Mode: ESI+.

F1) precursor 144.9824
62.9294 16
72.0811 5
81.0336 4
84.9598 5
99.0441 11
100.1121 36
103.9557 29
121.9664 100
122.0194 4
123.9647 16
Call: Likely inorganic or metal-containing ion. This scan alone may not settle the call. tR 259 s.

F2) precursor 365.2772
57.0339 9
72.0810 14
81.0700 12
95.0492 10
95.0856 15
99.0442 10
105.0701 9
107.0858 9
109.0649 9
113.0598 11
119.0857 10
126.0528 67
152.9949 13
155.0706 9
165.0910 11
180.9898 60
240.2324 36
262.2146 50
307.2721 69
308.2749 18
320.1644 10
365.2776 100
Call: Likely Lauramidopropyl betaine, CCCCCCCCCCCC(=O)NCCC[N+](C)(C)CC(=O)[O-] or a close isomer (C19H38N2O3, [M+Na]+). tR 254 s.
Assigned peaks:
  57.0339 = C3H5O+
  72.0810 = C4H10N+
  81.0700 = C6H9+
  95.0492 = C6H7O+
  95.0856 = C7H11+
  99.0442 = C5H7O2+
  105.0701 = C8H9+
  107.0858 = C8H11+
  109.0649 = C7H9O+
  113.0598 = C6H9O2+
  119.0857 = C9H11+
  126.0528 = C4H9NNaO2+
  155.0706 = C8H11O3+
  165.0910 = C10H13O2+
  240.2324 = C15H30NO+ (loss of C4H8NNaO2)
  262.2146 = C15H29NNaO+ (loss of C4H9NO2)
  307.2721 = C17H36N2NaO+ (loss of C2H2O2)
  365.2776 = C19H38N2NaO3+ precursor
Chance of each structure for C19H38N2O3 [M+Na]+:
  Lauramidopropyl betaine, CCCCCCCCCCCC(=O)NCCC[N+](C)(C)CC(=O)[O-]: 83%
  none of these: 17%

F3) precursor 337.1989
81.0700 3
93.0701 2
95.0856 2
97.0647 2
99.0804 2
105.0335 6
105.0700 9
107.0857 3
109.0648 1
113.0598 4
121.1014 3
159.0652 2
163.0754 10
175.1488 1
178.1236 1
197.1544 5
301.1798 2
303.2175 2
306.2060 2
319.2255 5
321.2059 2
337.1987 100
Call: Ion C17H30NaO5+, likely [M+Na]+ of C17H30O5; structure open. This ion alone may not settle the call. tR 255 s.
Assigned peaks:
  81.0700 = C6H9+
  93.0701 = C7H9+
  95.0856 = C7H11+
  97.0647 = C6H9O+
  99.0804 = C6H11O+
  105.0335 = C7H5O+
  105.0700 = C8H9+
  107.0857 = C8H11+
  109.0648 = C7H9O+
  113.0598 = C6H9O2+
  121.1014 = C9H13+
  159.0652 = C7H11O4+ (loss of C10H19NaO)
  163.0754 = C10H11O2+ (loss of C7H19NaO3)
  175.1488 = C13H19+ (loss of C4H11NaO5)
  197.1544 = C12H21O2+ (loss of C5H9NaO3)
  337.1987 = C17H30NaO5+ precursor

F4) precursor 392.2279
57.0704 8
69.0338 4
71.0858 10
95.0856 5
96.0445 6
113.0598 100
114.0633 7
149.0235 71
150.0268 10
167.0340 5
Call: [M+NH4]+ of C18H30O8; best candidate, uncertain: C=C(C)C(=O)OCCOCCOCCOCCOCCOC(=O)C(=C)C. tR 258 s.
Assigned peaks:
  57.0704 = C4H9+
  69.0338 = C4H5O+
  71.0858 = C5H11+
  95.0856 = C7H11+
  113.0598 = C6H9O2+
  149.0235 = C8H5O3+
  167.0340 = C8H7O4+
Chance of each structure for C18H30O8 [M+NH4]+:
  C=C(C)C(=O)OCCOCCOCCOCCOCCOC(=O)C(=C)C: 70%
  none of these: 30%

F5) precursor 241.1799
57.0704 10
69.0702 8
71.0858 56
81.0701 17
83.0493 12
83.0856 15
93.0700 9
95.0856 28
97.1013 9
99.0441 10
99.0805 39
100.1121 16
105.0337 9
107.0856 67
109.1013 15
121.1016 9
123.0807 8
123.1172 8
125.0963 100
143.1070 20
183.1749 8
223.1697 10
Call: Ion C14H25O3+, likely [M+H]+ of C14H24O3; structure open. tR 252 s.
Assigned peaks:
  57.0704 = C4H9+ (loss of C10H16O3)
  69.0702 = C5H9+ (loss of C9H16O3)
  71.0858 = C5H11+ (loss of C9H14O3)
  81.0701 = C6H9+ (loss of C8H16O3)
  83.0493 = C5H7O+ (loss of C9H18O2)
  83.0856 = C6H11+ (loss of C8H14O3)
  93.0700 = C7H9+ (loss of C7H16O3)
  95.0856 = C7H11+ (loss of C7H14O3)
  97.1013 = C7H13+ (loss of C7H12O3)
  99.0441 = C5H7O2+ (loss of C9H18O)
  99.0805 = C6H11O+ (loss of C8H14O2)
  105.0337 = C7H5O+ (loss of C7H20O2)
  107.0856 = C8H11+ (loss of C6H14O3)
  109.1013 = C8H13+ (loss of C6H12O3)
  121.1016 = C9H13+ (loss of C5H12O3)
  123.0807 = C8H11O+ (loss of C6H14O2)
  123.1172 = C9H15+ (loss of C5H10O3)
  125.0963 = C8H13O+ (loss of C6H12O2)
  143.1070 = C8H15O2+ (loss of C6H10O)
  183.1749 = C12H23O+ (loss of C2H2O2)
  223.1697 = C14H23O2+ (loss of H2O)

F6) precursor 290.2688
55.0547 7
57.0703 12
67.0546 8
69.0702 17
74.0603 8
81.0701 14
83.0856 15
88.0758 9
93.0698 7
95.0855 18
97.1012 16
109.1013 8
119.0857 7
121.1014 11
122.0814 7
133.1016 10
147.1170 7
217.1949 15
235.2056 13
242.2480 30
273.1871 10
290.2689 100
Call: Composition C16H36NO3+; not identified further. This scan alone may not settle the call. tR 261 s.
Assigned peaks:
  55.0547 = C4H7+
  57.0703 = C4H9+
  67.0546 = C5H7+
  69.0702 = C5H9+
  74.0603 = C3H8NO+
  81.0701 = C6H9+
  83.0856 = C6H11+
  88.0758 = C4H10NO+
  93.0698 = C7H9+ (loss of C9H27NO3)
  95.0855 = C7H11+ (loss of C9H25NO3)
  97.1012 = C7H13+ (loss of C9H23NO3)
  109.1013 = C8H13+ (loss of C8H23NO3)
  119.0857 = C9H11+ (loss of C7H25NO3)
  121.1014 = C9H13+ (loss of C7H23NO3)
  122.0814 = C4H12NO3+ (loss of C12H24)
  133.1016 = C10H13+ (loss of C6H23NO3)
  147.1170 = C11H15+ (loss of C5H21NO3)
  242.2480 = C15H32NO+ (loss of CH4O2)
  290.2689 = C16H36NO3+ precursor
Chance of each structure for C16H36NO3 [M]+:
  dodecyl-hydroxy-bis(2-hydroxyethyl)azanium, CCCCCCCCCCCC[N+](O)(CCO)CCO: 30%
  none of these: 70%

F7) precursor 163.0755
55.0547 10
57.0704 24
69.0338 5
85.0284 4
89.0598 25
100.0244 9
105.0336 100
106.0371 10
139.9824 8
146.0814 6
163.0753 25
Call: Ion C10H11O2+, likely [M+H]+ of C10H10O2; structure open. This scan alone may not settle the call. tR 262 s.
Assigned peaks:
  55.0547 = C4H7+ (loss of C6H4O2)
  69.0338 = C4H5O+ (loss of C6H6O)
  85.0284 = C4H5O2+ (loss of C6H6)
  105.0336 = C7H5O+ (loss of C3H6O)
  163.0753 = C10H11O2+ precursor
Chance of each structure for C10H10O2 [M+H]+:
  Benzoylacetone, CC(=O)CC(=O)c1ccccc1: 22%
  Allyl benzoate, C=CCOC(=O)c1ccccc1: 14%
  1-(7-methoxycyclohepta-1,3,4,6-tetraen-1-yl)ethanone, COC1=CC=C=CC=C1C(C)=O: 8%
  none of these: 56%

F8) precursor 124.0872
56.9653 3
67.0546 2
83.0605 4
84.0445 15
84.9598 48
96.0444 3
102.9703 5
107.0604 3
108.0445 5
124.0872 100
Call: Tentative composition C6H10N3+. The call may need more than this one scan. tR 262 s.

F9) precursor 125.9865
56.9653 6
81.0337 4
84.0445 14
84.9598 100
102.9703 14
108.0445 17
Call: Likely calcium adduct ion: CaC3H4NO2+. tR 253 s.

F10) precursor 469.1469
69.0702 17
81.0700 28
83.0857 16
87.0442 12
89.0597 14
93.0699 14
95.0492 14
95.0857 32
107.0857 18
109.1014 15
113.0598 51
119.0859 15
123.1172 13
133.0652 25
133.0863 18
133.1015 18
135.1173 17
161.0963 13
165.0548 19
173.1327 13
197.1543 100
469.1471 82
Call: Tentative composition C23H26NaO9+. This ion alone may not settle the call. tR 257 s.
Assigned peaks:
  69.0702 = C5H9+
  81.0700 = C6H9+
  83.0857 = C6H11+
  87.0442 = C4H7O2+
  89.0597 = C4H9O2+
  93.0699 = C7H9+
  95.0492 = C6H7O+
  95.0857 = C7H11+
  107.0857 = C8H11+
  109.1014 = C8H13+
  113.0598 = C6H9O2+
  119.0859 = C9H11+
  123.1172 = C9H15+
  133.0652 = C9H9O+
  133.0863 = C6H13O3+
  133.1015 = C10H13+
  135.1173 = C10H15+
  161.0963 = C11H13O+
  165.0548 = C9H9O3+
  173.1327 = C13H17+
  197.1543 = C12H21O2+
  469.1471 = C23H26NaO9+ precursor

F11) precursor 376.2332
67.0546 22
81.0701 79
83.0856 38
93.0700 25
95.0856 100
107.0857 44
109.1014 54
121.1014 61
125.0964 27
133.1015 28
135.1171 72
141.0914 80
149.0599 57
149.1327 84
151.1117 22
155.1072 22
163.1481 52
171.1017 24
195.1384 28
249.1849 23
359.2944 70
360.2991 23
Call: Tentative composition C18H34NO7+. This scan alone may not settle the call. tR 256 s.
Assigned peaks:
  67.0546 = C5H7+
  81.0701 = C6H9+
  83.0856 = C6H11+
  93.0700 = C7H9+
  95.0856 = C7H11+
  107.0857 = C8H11+
  109.1014 = C8H13+
  121.1014 = C9H13+
  125.0964 = C8H13O+
  133.1015 = C10H13+
  135.1171 = C10H15+
  141.0914 = C8H13O2+
  149.0599 = C9H9O2+
  149.1327 = C11H17+
  151.1117 = C10H15O+
  155.1072 = C9H15O2+
  163.1481 = C12H19+
  171.1017 = C9H15O3+
  195.1384 = C12H19O2+ (loss of C6H15NO5)
  249.1849 = C16H25O2+ (loss of C2H9NO5)

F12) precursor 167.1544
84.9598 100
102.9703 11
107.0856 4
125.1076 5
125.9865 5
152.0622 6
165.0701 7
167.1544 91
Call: Tentative composition C10H19N2+. The call may need more than this one scan. tR 260 s.

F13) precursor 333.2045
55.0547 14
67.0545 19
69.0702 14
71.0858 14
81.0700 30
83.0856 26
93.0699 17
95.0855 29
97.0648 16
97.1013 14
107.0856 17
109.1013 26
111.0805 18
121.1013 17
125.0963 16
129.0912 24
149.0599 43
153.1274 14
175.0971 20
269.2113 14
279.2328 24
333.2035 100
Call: Tentative composition C18H30NaO4+. tR 253 s.
Assigned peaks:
  55.0547 = C4H7+
  67.0545 = C5H7+
  69.0702 = C5H9+
  71.0858 = C5H11+
  81.0700 = C6H9+
  83.0856 = C6H11+
  93.0699 = C7H9+
  95.0855 = C7H11+
  97.0648 = C6H9O+
  97.1013 = C7H13+
  107.0856 = C8H11+
  109.1013 = C8H13+
  111.0805 = C7H11O+
  121.1013 = C9H13+
  125.0963 = C8H13O+
  129.0912 = C7H13O2+
  149.0599 = C9H9O2+ (loss of C9H21NaO2)
  153.1274 = C10H17O+ (loss of C8H13NaO3)
  175.0971 = C8H15O4+ (loss of C10H15Na)
  269.2113 = C16H29O3+ (loss of C2HNaO)
  333.2035 = C18H30NaO4+ precursor

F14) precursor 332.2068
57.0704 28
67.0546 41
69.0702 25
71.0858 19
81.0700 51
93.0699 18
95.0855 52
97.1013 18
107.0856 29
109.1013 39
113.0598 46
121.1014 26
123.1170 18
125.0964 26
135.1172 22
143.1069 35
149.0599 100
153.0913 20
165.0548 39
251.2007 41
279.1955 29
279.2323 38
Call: Tentative composition C16H30NO6+. This scan alone may not settle the call. tR 258 s.
Assigned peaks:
  57.0704 = C4H9+
  67.0546 = C5H7+
  69.0702 = C5H9+
  71.0858 = C5H11+
  81.0700 = C6H9+
  93.0699 = C7H9+
  95.0855 = C7H11+
  97.1013 = C7H13+
  107.0856 = C8H11+
  109.1013 = C8H13+
  113.0598 = C6H9O2+
  121.1014 = C9H13+
  123.1170 = C9H15+
  125.0964 = C8H13O+
  135.1172 = C10H15+ (loss of C6H15NO6)
  143.1069 = C8H15O2+ (loss of C8H15NO4)
  149.0599 = C9H9O2+ (loss of C7H21NO4)
  153.0913 = C9H13O2+ (loss of C7H17NO4)
  165.0548 = C9H9O3+ (loss of C7H21NO3)

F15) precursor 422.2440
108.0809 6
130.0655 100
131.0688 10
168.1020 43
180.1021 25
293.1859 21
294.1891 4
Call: Ion C25H32N3O3+, likely [M+H]+ of C25H31N3O3; structure open. tR 254 s.
Assigned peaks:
  108.0809 = C7H10N+
  130.0655 = C9H8N+
  168.1020 = C9H14NO2+
  180.1021 = C10H14NO2+
  293.1859 = C16H25N2O3+ (loss of C9H7N)

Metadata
Sample origin: Homo sapiens
Mass spectrometer: Q Exactive
Study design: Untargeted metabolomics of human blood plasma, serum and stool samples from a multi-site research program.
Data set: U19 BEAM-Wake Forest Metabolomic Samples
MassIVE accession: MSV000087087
